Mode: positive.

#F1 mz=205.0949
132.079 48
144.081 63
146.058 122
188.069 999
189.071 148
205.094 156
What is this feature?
Likely Tryptophan, NC(Cc1c[nH]c2ccccc12)C(=O)O (C11H12N2O2, [M+H]+). This scan alone may not settle the call. Confidence 0.83. It comes off at 1.2 min.
Structure candidates for C11H12N2O2 [M+H]+, most likely first: 83% Tryptophan, NC(Cc1c[nH]c2ccccc12)C(=O)O | 17% none of these
Fragment ions: 205.094 C11H13N2O2+ (precursor) | 188.069 C11H10NO2+ | 144.081 C10H10N+ | 132.079 C9H10N+ (piece *Cc1c[nH]c2ccccc12)

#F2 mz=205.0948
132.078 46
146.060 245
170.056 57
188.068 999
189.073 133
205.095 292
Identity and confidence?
Likely Tryptophan, NC(Cc1c[nH]c2ccccc12)C(=O)O (C11H12N2O2, [M+H]+). This scan alone may not settle the call. Confidence 0.82. It comes off at 1.2 min.
Structure candidates for C11H12N2O2 [M+H]+, most likely first: 82% Tryptophan, NC(Cc1c[nH]c2ccccc12)C(=O)O | 18% none of these
Fragment ions: 205.095 C11H13N2O2+ (precursor) | 188.068 C11H10NO2+ | 146.060 C9H8NO+

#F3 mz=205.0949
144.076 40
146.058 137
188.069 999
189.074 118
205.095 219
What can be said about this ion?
Likely Tryptophan, NC(Cc1c[nH]c2ccccc12)C(=O)O (C11H12N2O2, [M+H]+). Class: Indoles and derivatives. Confidence 0.82. It comes off at 1.2 min.
Structure candidates for C11H12N2O2 [M+H]+, most likely first: 82% Tryptophan, NC(Cc1c[nH]c2ccccc12)C(=O)O | 18% none of these
Fragment ions: 205.095 C11H13N2O2+ (precursor) | 188.069 C11H10NO2+ | 146.058 C9H8NO+

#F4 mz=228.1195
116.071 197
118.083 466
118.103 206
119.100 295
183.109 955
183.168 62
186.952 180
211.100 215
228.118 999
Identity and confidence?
Composition C9H19NNaO4+; not identified further. Another ion of the same compound would help confirm this. It comes off at 1.3 min.

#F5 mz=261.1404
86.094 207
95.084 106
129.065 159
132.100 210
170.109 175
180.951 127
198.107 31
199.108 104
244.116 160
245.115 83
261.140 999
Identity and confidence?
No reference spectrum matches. No formula scored well. Neutral losses: NH3 to 244.116, C5H7NO3 to 132.100. It comes off at 1.3 min.

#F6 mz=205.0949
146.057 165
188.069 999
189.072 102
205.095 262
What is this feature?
Tentatively Tryptophan, NC(Cc1c[nH]c2ccccc12)C(=O)O (C11H12N2O2, [M+H]+). This scan alone may not settle the call. Confidence 0.54. It comes off at 1.3 min.
Structure candidates for C11H12N2O2 [M+H]+, most likely first: 54% Tryptophan, NC(Cc1c[nH]c2ccccc12)C(=O)O | 46% none of these
Fragment ions: 205.095 C11H13N2O2+ (precursor) | 188.069 C11H10NO2+

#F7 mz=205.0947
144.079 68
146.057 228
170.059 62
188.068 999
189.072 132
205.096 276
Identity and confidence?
Likely Tryptophan, NC(Cc1c[nH]c2ccccc12)C(=O)O (C11H12N2O2, [M+H]+). Class: Indoles and derivatives. Confidence 0.83. It comes off at 1.3 min.
Structure candidates for C11H12N2O2 [M+H]+, most likely first: 83% Tryptophan, NC(Cc1c[nH]c2ccccc12)C(=O)O | 17% none of these
Fragment ions: 205.096 C11H13N2O2+ (precursor) | 188.068 C11H10NO2+ | 170.059 C11H8NO+ | 144.079 C10H10N+

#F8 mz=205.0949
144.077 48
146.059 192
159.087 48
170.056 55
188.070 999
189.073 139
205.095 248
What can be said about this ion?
Tentatively Tryptophan, NC(Cc1c[nH]c2ccccc12)C(=O)O (C11H12N2O2, [M+H]+). This scan alone may not settle the call. Confidence 0.54. It comes off at 1.3 min.
Structure candidates for C11H12N2O2 [M+H]+, most likely first: 54% Tryptophan, NC(Cc1c[nH]c2ccccc12)C(=O)O | 46% none of these
Fragment ions: 205.095 C11H13N2O2+ (precursor) | 188.070 C11H10NO2+ | 146.059 C9H8NO+

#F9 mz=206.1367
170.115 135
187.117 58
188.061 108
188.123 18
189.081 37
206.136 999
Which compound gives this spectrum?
Composition C9H20NO4+; not identified further. This scan alone may not settle the call. It comes off at 1.5 min.

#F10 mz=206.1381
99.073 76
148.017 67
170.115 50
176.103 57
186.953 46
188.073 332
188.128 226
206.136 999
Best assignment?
Best ion formula, uncertain: C9H20NO4+. It comes off at 1.5 min.

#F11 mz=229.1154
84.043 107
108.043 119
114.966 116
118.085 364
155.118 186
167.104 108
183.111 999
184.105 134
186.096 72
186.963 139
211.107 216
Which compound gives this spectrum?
Ion C10H17N2O4+, likely [M+H]+ of C10H16N2O4; structure open. Class: Carboxylic acids and derivatives. Confidence 0.81. It comes off at 1.6 min.
Fragment ions: 211.107 C10H15N2O3+ | 183.111 C9H15N2O2+ | 155.118 C8H15N2O+ | 118.085 C5H12NO2+ | 108.043 C6H6NO+ | 84.043 C4H6NO+

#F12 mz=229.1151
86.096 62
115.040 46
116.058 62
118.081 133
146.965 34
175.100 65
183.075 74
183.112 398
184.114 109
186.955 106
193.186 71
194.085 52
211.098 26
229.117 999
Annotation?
Ion C10H17N2O4+, likely [M+H]+ of C10H16N2O4; structure open. Class: Carboxylic acids and derivatives. This scan alone may not settle the call. Confidence 0.84. It comes off at 1.6 min.
Structure candidates for C10H16N2O4 [M+H]+, most likely first: 11% Pyroglutamylvaline, CC(C)C(NC(=O)C1CCC(=O)N1)C(=O)O | 89% none of these
Fragment ions: 229.117 C10H17N2O4+ (precursor) | 183.112 C9H15N2O2+ | 183.075 C8H11N2O3+ | 115.040 C5H7O3+ | 86.096 C5H12N+

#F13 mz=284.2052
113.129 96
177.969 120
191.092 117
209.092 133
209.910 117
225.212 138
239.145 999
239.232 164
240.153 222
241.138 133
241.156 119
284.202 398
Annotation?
Composition C12H30NO6+; not identified further. This scan alone may not settle the call. Much of the strong signal is not assigned to this ion. It comes off at 1.8 min.

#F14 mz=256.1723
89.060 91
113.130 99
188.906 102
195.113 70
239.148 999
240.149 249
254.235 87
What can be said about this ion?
Likely pentaethylene glycol, OCCOCCOCCOCCOCCO (C10H22O6, [M+NH4]+). This scan alone may not settle the call. Confidence 0.75. It comes off at 1.8 min.
Structure candidates for C10H22O6 [M+NH4]+, most likely first: 75% pentaethylene glycol, OCCOCCOCCOCCOCCO | 25% none of these
Fragment ions: 239.148 C10H23O6+ | 89.060 C4H9O2+ (piece *CCOCCO)

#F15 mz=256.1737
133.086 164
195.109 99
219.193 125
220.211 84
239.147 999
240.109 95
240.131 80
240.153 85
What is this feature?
Likely pentaethylene glycol, OCCOCCOCCOCCOCCO (C10H22O6, [M+NH4]+). This scan alone may not settle the call. Confidence 0.81. It comes off at 1.8 min.
Structure candidates for C10H22O6 [M+NH4]+, most likely first: 81% pentaethylene glycol, OCCOCCOCCOCCOCCO | 19% none of these
Fragment ions: 239.147 C10H23O6+ | 133.086 C6H13O3+ (piece *CCOCCOCCO)

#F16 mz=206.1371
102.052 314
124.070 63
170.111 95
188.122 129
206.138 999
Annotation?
Composition C9H20NO4+; not identified further. It comes off at 1.8 min.

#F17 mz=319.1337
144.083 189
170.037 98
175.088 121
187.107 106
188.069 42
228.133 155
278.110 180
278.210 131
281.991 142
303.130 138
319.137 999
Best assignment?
Best ion formula, uncertain: C12H24NaO8+. Another ion of the same compound would help confirm this. It comes off at 1.9 min.

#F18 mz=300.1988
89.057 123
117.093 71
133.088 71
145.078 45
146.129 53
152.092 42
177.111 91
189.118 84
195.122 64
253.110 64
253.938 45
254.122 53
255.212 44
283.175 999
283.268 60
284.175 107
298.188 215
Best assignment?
Best ion formula, uncertain: C12H30NO7+. Another ion of the same compound would help confirm this. Confidence 0.67. It comes off at 1.9 min.
Fragment ions: 283.175 C12H27O7+ | 195.122 C8H19O5+ | 152.092 C5H14NO4+ | 117.093 C6H13O2+

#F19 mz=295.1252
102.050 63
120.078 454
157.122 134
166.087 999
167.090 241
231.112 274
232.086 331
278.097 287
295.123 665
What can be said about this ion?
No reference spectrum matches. Candidate ion formulas, none certain: C14H19N2O5+ 0.38. Neutral losses: NH3 to 278.097. It comes off at 1.9 min.

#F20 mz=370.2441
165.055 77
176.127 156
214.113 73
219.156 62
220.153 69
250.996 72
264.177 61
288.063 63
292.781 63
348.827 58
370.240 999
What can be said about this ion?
Best ion formula, uncertain: C16H36NO8+. This scan alone may not settle the call. It comes off at 1.9 min.

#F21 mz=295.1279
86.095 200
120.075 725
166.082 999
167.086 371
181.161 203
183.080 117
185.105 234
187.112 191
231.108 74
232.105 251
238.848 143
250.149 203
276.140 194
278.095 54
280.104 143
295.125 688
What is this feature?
Likely Glutamylphenylalanine, NC(CCC(=O)NC(Cc1ccccc1)C(=O)O)C(=O)O or a close isomer (C14H18N2O5, [M+H]+). This scan alone may not settle the call. Confidence 0.86. It comes off at 1.9 min.
Structure candidates for C14H18N2O5 [M+H]+, most likely first: 39% Glutamylphenylalanine, NC(CCC(=O)NC(Cc1ccccc1)C(=O)O)C(=O)O | 5% 4-amino-4-[(1-carboxy-2-phenylethyl)carbamoyl]butanoic acid, NC(CCC(=O)O)C(=O)NC(Cc1ccccc1)C(=O)O | 56% none of these
Fragment ions: 187.112 C13H15O+ | 185.105 C12H13N2+ | 183.080 C13H11O+ | 86.095 C5H12N+

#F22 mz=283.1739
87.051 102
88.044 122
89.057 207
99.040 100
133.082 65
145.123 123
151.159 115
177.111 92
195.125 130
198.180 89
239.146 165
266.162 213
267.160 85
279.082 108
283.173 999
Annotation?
Composition C12H27O7+; not identified further. This scan alone may not settle the call. It comes off at 1.9 min.

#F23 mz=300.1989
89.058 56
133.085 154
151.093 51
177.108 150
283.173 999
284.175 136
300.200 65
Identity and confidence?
Best ion formula, uncertain: C12H30NO7+. Another ion of the same compound would help confirm this. Confidence 0.56. It comes off at 2.0 min.
Fragment ions: 283.173 C12H27O7+ | 133.085 C6H13O3+ | 89.058 C4H9O2+

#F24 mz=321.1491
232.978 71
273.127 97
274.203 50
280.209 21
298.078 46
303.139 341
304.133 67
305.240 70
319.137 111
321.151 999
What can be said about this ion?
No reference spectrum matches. Candidate ion formulas, none certain: C18H25O3S+ 0.22. Neutral losses: H2O to 303.139. It comes off at 2.0 min.

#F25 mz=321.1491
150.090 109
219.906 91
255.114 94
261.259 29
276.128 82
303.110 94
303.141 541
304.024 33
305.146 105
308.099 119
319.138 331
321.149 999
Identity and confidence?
Best ion formula, uncertain: C19H22NaO3+. Another ion of the same compound would help confirm this. It comes off at 2.0 min.

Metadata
Species: Homo sapiens
Mass spectrometer: maXis
Preparation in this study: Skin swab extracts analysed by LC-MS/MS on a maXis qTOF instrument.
Sample metadata: material: skin swab extract
Title: skin swabs
MassIVE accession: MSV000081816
